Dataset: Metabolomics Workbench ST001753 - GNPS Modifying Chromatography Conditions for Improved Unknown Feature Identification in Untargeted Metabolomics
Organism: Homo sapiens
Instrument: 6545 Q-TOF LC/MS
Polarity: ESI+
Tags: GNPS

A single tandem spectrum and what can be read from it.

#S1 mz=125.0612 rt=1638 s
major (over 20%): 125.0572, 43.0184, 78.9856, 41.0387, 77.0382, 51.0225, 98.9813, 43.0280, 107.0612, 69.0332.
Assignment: By mass alone: 77.0382 C6H5+, 51.0225 C4H3+, 43.0184 C2H3O+, 41.0387 C3H5+.
